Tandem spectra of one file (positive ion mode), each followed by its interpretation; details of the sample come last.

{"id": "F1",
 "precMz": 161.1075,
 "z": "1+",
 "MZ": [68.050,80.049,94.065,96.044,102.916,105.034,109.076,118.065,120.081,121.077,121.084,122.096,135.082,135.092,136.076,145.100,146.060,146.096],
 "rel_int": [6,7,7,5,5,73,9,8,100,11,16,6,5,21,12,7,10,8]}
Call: Ion formula probably C10H13N2+. tR 2.2 min.
Annotated peaks: 135.092 C8H11N2+ loss of C2H2; 122.096 C8H12N+ loss of C2HN; 121.077 C7H9N2+ loss of C3H4; 120.081 C8H10N+ loss of C2H3N; 118.065 C8H8N+ loss of C2H5N; 109.076 C6H9N2+ loss of C4H4; 94.065 C6H8N+ loss of C4H5N; 80.049 C5H6N+ loss of C5H7N; 68.050 C4H6N+ loss of C6H7N

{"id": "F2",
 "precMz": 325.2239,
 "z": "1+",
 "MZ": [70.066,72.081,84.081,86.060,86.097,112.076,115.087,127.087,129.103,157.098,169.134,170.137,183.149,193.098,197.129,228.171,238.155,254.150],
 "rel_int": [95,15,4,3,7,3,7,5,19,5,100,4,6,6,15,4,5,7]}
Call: C16H29N4O3+; most likely C16H28N4O3 as [M+H]+. No structure assigned. tR 2.2 min.
Annotated peaks: 254.150 C12H20N3O3+ loss of C4H9N; 238.155 C12H20N3O2+ loss of C4H9NO; 228.171 C11H22N3O2+ loss of C5H7NO; 197.129 C10H17N2O2+; 193.098 C10H13N2O2+; 183.149 C10H19N2O+; 169.134 C9H17N2O+; 157.098 C7H13N2O2+; 129.103 C6H13N2O+; 127.087 C6H11N2O+; 115.087 C5H11N2O+; 86.097 C5H12N+; 72.081 C4H10N+; 70.066 C4H8N+

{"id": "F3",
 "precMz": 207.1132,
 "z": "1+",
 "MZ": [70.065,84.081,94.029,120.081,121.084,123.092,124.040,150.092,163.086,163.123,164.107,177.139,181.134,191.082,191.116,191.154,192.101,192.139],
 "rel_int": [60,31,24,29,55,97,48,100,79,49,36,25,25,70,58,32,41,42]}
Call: Ion formula probably C11H15N2O2+. tR 2.2 min.
Annotated peaks: 191.082 C10H11N2O2+ loss of CH4; 164.107 C10H14NO+ loss of HNCO; 163.123 C10H15N2+ loss of CO2; 150.092 C9H12NO+ loss of C2H3NO; 124.040 C6H6NO2+ loss of C5H9N; 123.092 C7H11N2+ loss of C4H4O2; 120.081 C8H10N+ loss of C3H5NO2; 94.029 C5H4NO+; 84.081 C5H10N+; 70.065 C4H8N+

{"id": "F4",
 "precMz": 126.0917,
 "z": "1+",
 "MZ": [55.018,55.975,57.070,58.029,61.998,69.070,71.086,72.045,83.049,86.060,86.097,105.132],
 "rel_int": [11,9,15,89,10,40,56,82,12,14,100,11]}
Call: Ion formula probably C7H12NO+. tR 2.2 min.
Annotated peaks: 86.060 C4H8NO+ loss of C3H4; 83.049 C5H7O+ loss of C2H5N; 72.045 C3H6NO+ loss of C4H6; 71.086 C5H11+ loss of C2HNO; 69.070 C5H9+ loss of C2H3NO; 58.029 C2H4NO+ loss of C5H8; 57.070 C4H9+ loss of C3H3NO; 55.018 C3H3O+ loss of C4H9N

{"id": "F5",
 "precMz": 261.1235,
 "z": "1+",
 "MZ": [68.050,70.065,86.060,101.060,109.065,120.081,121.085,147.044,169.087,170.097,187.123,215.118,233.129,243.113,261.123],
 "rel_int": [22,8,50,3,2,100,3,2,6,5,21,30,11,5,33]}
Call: [M+H]+ of C14H16N2O3; probably cyclo(-L-Phe-D-6-Hyp), O=C1C(Cc2ccccc2)N=C(O)C2(O)CCCN12 or a near isomer. Likely class: Carboxylic acids and derivatives. tR 2.2 min.
Annotated peaks: 261.123 C14H17N2O3+ (precursor); 243.113 C14H15N2O2+ loss of H2O; 233.129 C13H17N2O2+ loss of CO; 215.118 C13H15N2O+ loss of CH2O2; 187.123 C12H15N2+ loss of C2H2O3; 170.097 C12H12N+ loss of C2H5NO3; 169.087 C9H13O3+ loss of C5H4N2; 120.081 C8H10N+; 86.060 C4H8NO+; 70.065 C4H8N+; 68.050 C4H6N+
Possible structures for C14H16N2O3 [M+H]+ (probability): cyclo(-L-Phe-D-6-Hyp), O=C1C(Cc2ccccc2)N=C(O)C2(O)CCCN12, p=0.15; cyclo(Phe-4-Hyp), O=C1C(Cc2ccccc2)N=C(O)C2CC(O)CN12, p=0.15; 3S-hydroxylcyclo(S-Pro-S-Phe), O=C1NC(Cc2ccccc2)C(=O)N2C(O)CCC12, p=0.08; other, p=0.62

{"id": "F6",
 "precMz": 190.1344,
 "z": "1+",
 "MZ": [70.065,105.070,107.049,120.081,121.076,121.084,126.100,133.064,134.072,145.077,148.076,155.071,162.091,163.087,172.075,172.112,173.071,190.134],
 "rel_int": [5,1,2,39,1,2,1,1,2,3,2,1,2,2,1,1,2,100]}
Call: The ion is C11H16N3+. A better scan would help confirm this. tR 2.2 min.
Annotated peaks: 190.134 C11H16N3+ (precursor); 145.077 C9H9N2+ loss of C2H7N; 134.072 C7H8N3+ loss of C4H8; 120.081 C8H10N+ loss of C3H6N2; 70.065 C4H8N+

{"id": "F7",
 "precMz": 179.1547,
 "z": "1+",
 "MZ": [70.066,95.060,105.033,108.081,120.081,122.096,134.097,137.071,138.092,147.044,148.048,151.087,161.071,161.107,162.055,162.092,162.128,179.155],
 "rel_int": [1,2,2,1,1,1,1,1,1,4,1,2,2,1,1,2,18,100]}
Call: Ion formula probably C11H19N2+. tR 2.2 min.
Annotated peaks: 179.155 C11H19N2+ (precursor); 162.128 C11H16N+ loss of NH3; 134.097 C9H12N+ loss of C2H7N; 122.096 C8H12N+ loss of C3H7N; 120.081 C8H10N+ loss of C3H9N; 108.081 C7H10N+ loss of C4H9N; 95.060 C5H7N2+ loss of C6H12; 70.066 C4H8N+

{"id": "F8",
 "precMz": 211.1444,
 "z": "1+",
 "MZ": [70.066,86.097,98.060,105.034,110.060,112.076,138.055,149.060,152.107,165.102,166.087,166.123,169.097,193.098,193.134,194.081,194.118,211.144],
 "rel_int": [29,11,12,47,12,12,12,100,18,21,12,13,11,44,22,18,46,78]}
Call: C11H19N2O2+; most likely C11H18N2O2 as [M+H]+. No structure assigned. tR 2.2 min.
Annotated peaks: 211.144 C11H19N2O2+ (precursor); 194.118 C11H16NO2+ loss of NH3; 193.134 C11H17N2O+ loss of H2O; 169.097 C8H13N2O2+ loss of C3H6; 166.123 C10H16NO+ loss of CH3NO; 166.087 C9H12NO2+ loss of C2H7N; 165.102 C9H13N2O+ loss of C2H6O; 152.107 C9H14NO+ loss of C2H5NO; 138.055 C7H8NO2+ loss of C4H11N; 112.076 C6H10NO+ loss of C5H9NO; 110.060 C6H8NO+; 105.034 C7H5O+; 98.060 C5H8NO+; 86.097 C5H12N+; 70.066 C4H8N+

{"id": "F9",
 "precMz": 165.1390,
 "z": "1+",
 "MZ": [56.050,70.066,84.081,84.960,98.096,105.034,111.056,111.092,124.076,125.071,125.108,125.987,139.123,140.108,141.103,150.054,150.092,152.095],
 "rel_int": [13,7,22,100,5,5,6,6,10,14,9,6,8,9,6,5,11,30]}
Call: Ion formula probably C10H17N2+. A better scan would help confirm this. Much of the strong signal is not assigned to this ion. tR 2.2 min.

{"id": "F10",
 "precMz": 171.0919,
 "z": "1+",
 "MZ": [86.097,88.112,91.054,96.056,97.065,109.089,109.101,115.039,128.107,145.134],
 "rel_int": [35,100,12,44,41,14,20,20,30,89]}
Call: By mass alone: 109.101 C8H13+, 91.054 C7H7+. tR 2.2 min.

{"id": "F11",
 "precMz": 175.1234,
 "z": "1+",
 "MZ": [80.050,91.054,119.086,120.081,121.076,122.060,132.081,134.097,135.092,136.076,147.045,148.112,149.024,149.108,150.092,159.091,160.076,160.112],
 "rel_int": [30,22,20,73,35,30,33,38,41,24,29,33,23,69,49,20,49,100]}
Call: The ion is C11H15N2+. tR 2.2 min.
Annotated peaks: 159.091 C10H11N2+ loss of CH4; 149.108 C9H13N2+ loss of C2H2; 148.112 C10H14N+ loss of HCN; 135.092 C8H11N2+ loss of C3H4; 134.097 C9H12N+ loss of C2H3N; 132.081 C9H10N+ loss of C2H5N; 121.076 C7H9N2+ loss of C4H6; 120.081 C8H10N+ loss of C3H5N; 119.086 C9H11+ loss of C2H4N2; 91.054 C7H7+ loss of C4H8N2; 80.050 C5H6N+ loss of C6H9N

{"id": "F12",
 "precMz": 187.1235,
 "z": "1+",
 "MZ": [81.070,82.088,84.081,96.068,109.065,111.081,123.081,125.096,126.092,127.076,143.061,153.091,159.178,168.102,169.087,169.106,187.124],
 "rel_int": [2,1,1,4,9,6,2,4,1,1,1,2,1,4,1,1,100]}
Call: Ion formula probably C12H15N2+. Another ion of the same compound would help confirm this. tR 2.2 min.

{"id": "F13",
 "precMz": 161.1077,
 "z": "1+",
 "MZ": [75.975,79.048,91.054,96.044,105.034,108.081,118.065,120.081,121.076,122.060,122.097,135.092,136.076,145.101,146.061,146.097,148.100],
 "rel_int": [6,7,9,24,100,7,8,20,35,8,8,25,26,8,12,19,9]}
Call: Ion formula probably C10H13N2+. A better scan would help confirm this. Much of the strong signal is not assigned to this ion. tR 2.2 min.

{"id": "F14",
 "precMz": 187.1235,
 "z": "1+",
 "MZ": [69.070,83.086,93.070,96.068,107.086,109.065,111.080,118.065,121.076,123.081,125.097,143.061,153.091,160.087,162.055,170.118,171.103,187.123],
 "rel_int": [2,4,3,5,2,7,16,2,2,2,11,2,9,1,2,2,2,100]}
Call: By mass alone: 143.061 C9H7N2+, 121.076 C7H9N2+, 118.065 C8H8N+, 107.086 C8H11+, 93.070 C7H9+, 83.086 C6H11+, 69.070 C5H9+. tR 2.3 min.

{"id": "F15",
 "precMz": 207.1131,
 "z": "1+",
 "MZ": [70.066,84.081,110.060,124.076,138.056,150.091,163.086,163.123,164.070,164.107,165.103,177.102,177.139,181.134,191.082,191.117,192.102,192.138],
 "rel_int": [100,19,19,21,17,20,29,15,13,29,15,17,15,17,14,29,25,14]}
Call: The ion is C11H15N2O2+. A better scan would help confirm this. tR 2.3 min.
Annotated peaks: 191.082 C10H11N2O2+ loss of CH4; 177.102 C10H13N2O+ loss of CH2O; 165.103 C9H13N2O+ loss of C2H2O; 164.107 C10H14NO+ loss of HNCO; 164.070 C9H10NO2+ loss of C2H5N; 163.123 C10H15N2+ loss of CO2; 163.086 C9H11N2O+ loss of C2H4O; 150.091 C9H12NO+ loss of C2H3NO; 138.056 C7H8NO2+ loss of C4H7N; 124.076 C7H10NO+ loss of C4H5NO; 110.060 C6H8NO+ loss of C5H7NO; 84.081 C5H10N+; 70.066 C4H8N+

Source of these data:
Organism: Homo sapiens
Mass spectrometer: Q Exactive
Sample: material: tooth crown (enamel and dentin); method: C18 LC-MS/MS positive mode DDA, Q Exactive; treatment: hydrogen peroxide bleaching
Study: phase 3 300 human teeth samples
Keywords: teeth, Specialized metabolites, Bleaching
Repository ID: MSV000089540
